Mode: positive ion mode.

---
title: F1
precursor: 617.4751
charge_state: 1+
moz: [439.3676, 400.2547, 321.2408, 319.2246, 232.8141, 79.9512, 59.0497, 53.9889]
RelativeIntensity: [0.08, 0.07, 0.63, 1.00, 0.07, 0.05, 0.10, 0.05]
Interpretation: Assigned ions: 321.2408 C18H34NaO3+, 319.2246 C18H32NaO3+, 59.0497 C3H7O+. Likely formula C36H66O6 ([M+Na]+, ion C36H66NaO6+). Confidence 0.74. tR 8.5 min.

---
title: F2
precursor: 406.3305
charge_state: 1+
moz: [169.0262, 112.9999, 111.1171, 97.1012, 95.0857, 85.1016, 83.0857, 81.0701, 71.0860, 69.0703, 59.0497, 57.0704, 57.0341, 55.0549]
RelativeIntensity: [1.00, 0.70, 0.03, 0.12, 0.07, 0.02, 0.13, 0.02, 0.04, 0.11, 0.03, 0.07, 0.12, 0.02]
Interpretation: Best ion formula, uncertain: C23H45NNaO3+. This scan alone may not settle the call. Confidence 0.69. tR 8.3 min.

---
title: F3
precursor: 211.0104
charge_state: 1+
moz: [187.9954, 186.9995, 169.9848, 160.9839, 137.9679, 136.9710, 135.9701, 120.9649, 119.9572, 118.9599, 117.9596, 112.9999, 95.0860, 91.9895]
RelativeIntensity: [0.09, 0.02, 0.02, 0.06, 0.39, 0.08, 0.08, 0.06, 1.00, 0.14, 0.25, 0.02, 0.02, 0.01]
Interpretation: Likely inorganic or metal-containing ion. Confidence 0.80. tR 8.3 min.

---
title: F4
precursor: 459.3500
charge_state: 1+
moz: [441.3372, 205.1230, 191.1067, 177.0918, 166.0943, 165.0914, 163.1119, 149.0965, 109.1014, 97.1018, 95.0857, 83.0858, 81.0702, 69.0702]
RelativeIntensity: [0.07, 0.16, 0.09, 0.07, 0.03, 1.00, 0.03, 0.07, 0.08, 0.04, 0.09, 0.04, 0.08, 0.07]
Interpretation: Tentative formulas, best first: C26H51O4S+ (score 0.74, explains 89%). Top candidate: [M+H]+ of C26H50O4S. Under C26H51O4S+: peaks explained: 205.1230 C13H17O2+, 191.1067 C12H15O2+, 165.0914 C10H13O2+, 95.0857 C7H11+. tR 8.5 min.

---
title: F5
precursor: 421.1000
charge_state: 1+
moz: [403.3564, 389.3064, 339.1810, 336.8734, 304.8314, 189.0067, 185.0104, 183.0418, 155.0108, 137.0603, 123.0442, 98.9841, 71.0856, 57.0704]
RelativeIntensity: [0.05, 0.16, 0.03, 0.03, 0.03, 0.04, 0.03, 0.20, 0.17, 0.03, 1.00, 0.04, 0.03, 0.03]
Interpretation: Tentative formulas, best first: C20H18N2NaO7+ (score 0.09, explains 66%). Small ions: 123.0442 C7H7O2+. tR 8.4 min.

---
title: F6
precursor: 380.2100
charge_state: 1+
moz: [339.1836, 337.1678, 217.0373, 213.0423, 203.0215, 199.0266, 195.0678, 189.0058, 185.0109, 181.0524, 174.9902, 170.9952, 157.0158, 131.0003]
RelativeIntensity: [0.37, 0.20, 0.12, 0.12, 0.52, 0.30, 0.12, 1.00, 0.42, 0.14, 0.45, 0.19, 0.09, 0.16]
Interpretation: Likely metal adduct ion. Confidence 0.87. tR 8.3 min.

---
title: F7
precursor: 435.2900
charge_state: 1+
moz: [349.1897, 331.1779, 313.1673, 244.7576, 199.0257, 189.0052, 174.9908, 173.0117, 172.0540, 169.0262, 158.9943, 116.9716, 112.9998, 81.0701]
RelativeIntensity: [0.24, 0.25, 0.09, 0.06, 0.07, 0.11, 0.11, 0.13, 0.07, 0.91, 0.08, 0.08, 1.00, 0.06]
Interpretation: Small ions: 81.0701 C6H9+. tR 8.2 min.

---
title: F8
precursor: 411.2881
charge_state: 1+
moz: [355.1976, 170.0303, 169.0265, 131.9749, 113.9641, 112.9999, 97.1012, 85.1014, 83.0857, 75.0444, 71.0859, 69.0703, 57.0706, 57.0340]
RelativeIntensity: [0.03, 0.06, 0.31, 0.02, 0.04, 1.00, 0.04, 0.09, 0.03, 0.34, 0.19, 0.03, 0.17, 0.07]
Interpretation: Fragments: 169.0265 C4H10O5P+, 112.9999 CH6O4P+, 75.0444 C3H7O2+, 71.0859 C5H11+. Tentatively mlpa(O-16:0), CCCCCCCCCCCCCCCCOCC(O)COP(=O)(O)OC or a related isomer (C20H43O6P, [M+H]+). Likely class: Glycerophospholipids. Confidence 0.62. tR 8.2 min.
Possible structures for C20H43O6P [M+H]+ (probability): mlpa(O-16:0), CCCCCCCCCCCCCCCCOCC(O)COP(=O)(O)OC: 0.62 | other: 0.38

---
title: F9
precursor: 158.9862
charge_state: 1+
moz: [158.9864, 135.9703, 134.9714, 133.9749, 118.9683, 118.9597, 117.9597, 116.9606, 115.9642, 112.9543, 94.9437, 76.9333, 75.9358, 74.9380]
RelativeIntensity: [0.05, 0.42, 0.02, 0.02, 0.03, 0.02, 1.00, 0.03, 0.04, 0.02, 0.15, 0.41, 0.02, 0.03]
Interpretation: Likely inorganic or metal-containing ion. Confidence 0.80. tR 8.3 min.

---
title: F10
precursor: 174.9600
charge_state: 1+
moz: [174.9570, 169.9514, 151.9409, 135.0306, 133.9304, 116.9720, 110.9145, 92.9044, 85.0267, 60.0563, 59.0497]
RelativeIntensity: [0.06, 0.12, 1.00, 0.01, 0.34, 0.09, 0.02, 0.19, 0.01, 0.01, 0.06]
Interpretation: Likely inorganic or metal-containing ion. Confidence 0.80. tR 8.5 min.

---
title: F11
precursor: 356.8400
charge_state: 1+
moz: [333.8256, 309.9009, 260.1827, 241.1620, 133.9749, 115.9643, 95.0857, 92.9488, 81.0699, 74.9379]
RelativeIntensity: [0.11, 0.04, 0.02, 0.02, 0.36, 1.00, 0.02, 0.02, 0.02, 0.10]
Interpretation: Likely inorganic or metal-containing ion. Confidence 0.80. tR 8.4 min.

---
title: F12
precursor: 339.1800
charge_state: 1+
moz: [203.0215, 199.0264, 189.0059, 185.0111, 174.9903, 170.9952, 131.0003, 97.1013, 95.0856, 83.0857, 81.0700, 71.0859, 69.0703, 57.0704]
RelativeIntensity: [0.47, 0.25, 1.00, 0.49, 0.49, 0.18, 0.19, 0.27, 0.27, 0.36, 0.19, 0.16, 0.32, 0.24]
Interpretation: Best ion formula, uncertain: C18H27O6+. The call may need more than this one scan. Some main peaks are unassigned, so the spectrum may be mixed. tR 8.3 min.

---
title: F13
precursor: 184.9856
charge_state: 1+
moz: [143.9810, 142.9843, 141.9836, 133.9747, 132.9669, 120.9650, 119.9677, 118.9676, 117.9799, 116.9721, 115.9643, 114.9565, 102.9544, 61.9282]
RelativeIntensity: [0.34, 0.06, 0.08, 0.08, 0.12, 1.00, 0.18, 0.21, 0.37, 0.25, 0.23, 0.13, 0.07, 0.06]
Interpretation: Likely inorganic or metal-containing ion. This scan alone may not settle the call. Confidence 0.78. tR 8.1 min.

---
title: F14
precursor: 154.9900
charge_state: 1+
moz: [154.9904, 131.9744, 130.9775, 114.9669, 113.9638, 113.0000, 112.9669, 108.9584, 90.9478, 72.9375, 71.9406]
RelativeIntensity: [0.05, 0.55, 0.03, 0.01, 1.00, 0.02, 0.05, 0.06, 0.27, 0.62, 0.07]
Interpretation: Likely inorganic or metal-containing ion. Confidence 0.80. tR 8.5 min.

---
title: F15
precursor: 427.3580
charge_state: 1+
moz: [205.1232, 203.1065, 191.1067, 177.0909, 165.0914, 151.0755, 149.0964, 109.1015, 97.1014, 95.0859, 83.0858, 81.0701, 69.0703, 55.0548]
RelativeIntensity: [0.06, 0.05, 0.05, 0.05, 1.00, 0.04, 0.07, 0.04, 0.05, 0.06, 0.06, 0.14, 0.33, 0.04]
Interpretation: Peaks explained: 165.0914 C10H13O2+, 69.0703 C5H9+. Likely formula C29H46O2 ([M+H]+, ion C29H47O2+). Likely class: Prenol lipids. Confidence 0.85. tR 8.0 min.
Possible structures for C29H46O2 [M+H]+ (probability): CC(C)=CCCC(C)=CCCC(C)CCCC1(C)CCc2c(C)c(O)c(C)c(C)c2O1: 0.49 | other: 0.51

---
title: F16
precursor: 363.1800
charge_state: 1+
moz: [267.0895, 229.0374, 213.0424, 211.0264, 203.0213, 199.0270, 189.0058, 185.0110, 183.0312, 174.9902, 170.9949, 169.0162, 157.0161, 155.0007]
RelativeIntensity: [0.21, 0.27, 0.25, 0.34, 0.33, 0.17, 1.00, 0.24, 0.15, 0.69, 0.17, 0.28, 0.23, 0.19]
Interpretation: Likely metal adduct ion. Confidence 0.86. tR 8.1 min.

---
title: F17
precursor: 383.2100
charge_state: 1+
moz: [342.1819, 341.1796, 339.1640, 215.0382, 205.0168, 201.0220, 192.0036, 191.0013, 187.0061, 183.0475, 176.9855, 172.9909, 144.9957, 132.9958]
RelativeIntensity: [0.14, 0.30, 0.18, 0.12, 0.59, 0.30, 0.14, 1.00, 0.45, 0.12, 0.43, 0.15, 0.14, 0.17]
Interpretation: Tentative formulas, best first: C17H35O7S+ (score 0.13, explains 64%). tR 8.4 min.

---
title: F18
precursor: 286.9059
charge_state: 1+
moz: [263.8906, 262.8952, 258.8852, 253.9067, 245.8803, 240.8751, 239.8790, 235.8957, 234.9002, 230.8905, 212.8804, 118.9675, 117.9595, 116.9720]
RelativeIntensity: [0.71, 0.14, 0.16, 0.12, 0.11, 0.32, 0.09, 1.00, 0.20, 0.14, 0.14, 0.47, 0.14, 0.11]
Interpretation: Likely inorganic or metal-containing ion. Confidence 0.80. tR 8.4 min.

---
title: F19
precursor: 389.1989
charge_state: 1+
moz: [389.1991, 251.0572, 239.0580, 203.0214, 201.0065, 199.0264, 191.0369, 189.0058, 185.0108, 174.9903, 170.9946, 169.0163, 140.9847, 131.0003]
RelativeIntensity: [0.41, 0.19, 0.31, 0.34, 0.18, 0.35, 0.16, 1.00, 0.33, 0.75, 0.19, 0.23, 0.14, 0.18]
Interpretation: Likely metal adduct ion. Confidence 0.86. tR 8.3 min.

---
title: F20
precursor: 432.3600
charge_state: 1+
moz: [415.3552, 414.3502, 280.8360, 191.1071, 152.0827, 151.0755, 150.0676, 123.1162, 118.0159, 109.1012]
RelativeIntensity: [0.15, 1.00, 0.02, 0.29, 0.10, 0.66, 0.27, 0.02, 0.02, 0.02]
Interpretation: Tentative formulas, best first: C26H46N3O2+ (score 0.53, explains 92%). Top candidate: [M+H]+ of C26H45N3O2. Under C26H46N3O2+: fragment formulas: 414.3502 C26H44N3O+, 191.1071 C12H15O2+, 151.0755 C9H11O2+. Neutral losses: H2O to 414.3502. tR 8.5 min.

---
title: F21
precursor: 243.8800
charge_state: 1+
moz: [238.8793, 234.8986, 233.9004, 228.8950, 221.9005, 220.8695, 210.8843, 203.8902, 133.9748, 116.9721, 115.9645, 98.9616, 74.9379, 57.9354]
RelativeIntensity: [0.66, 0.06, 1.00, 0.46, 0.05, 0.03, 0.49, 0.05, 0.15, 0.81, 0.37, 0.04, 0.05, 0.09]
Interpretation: Likely inorganic or metal-containing ion. Confidence 0.80. tR 8.5 min.

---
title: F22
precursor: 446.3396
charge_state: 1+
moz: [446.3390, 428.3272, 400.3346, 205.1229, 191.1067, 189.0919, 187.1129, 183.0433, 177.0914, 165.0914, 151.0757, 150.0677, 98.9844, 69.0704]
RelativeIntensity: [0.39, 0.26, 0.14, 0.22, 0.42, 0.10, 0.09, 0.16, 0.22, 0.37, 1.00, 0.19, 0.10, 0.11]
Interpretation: Tentative formulas, best first: C24H49NO4P+ (score 0.58, explains 79%); C26H44N3O3+ (score 0.26, explains 81%). Top candidate: [M+H]+ of C24H48NO4P. Under C24H49NO4P+: assigned ions: 187.1129 C13H15O+, 98.9844 H4O4P+, 69.0704 C5H9+. Neutral losses: CH2O2 to 400.3346. tR 8.2 min.

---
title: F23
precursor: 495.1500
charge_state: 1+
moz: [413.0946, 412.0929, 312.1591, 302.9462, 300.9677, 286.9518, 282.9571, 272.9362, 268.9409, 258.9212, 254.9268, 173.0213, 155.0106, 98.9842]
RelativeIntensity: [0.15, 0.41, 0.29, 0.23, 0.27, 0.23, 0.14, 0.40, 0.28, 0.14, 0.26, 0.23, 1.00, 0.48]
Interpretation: No annotation. tR 8.2 min.

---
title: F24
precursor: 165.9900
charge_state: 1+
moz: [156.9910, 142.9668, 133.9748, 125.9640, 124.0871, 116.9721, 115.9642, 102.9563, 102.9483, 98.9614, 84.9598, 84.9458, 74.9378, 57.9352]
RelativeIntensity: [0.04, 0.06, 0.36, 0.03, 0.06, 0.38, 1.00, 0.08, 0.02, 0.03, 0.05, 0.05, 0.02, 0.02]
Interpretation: Likely inorganic or metal-containing ion. Confidence 0.80. tR 8.2 min.

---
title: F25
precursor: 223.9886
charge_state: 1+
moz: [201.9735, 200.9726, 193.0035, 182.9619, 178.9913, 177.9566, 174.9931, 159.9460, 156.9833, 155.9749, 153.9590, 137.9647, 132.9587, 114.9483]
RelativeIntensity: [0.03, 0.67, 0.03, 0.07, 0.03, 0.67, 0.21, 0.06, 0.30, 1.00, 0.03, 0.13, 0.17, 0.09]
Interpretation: Likely inorganic or metal-containing ion. Confidence 0.80. tR 8.1 min.

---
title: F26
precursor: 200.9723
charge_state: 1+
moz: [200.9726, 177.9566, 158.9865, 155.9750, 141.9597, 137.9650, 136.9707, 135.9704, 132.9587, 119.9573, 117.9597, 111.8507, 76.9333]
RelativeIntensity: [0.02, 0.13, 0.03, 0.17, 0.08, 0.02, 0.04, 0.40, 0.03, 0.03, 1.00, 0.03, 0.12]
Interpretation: Likely inorganic or metal-containing ion. Confidence 0.80. tR 8.5 min.

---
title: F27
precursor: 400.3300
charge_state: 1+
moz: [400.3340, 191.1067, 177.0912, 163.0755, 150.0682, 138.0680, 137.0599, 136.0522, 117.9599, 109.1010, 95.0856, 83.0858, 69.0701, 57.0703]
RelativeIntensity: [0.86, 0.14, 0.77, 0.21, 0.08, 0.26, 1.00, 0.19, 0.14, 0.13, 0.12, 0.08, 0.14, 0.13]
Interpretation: Small ions: 109.1010 C8H13+, 95.0856 C7H11+, 83.0858 C6H11+, 69.0701 C5H9+, 57.0703 C4H9+. tR 8.2 min.

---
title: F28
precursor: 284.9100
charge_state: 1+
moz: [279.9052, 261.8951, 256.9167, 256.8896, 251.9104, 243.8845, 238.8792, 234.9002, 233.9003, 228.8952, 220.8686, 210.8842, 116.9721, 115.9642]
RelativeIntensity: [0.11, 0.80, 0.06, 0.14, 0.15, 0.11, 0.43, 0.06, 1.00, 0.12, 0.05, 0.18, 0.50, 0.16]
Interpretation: Likely inorganic or metal-containing ion. Confidence 0.80. tR 8.5 min.

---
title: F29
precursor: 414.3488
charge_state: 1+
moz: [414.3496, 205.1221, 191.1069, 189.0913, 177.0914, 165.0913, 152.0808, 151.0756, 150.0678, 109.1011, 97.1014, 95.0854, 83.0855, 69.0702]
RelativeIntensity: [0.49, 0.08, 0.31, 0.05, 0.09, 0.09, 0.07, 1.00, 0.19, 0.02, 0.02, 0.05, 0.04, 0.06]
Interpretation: Small ions: 95.0854 C7H11+, 69.0702 C5H9+. tR 8.5 min.

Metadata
Organism: Mus musculus
Acquired on: Q Exactive
This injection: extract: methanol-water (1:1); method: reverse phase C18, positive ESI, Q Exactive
Study: ABX 3D Mouse Plates 1-16
Keywords: 3DMouse
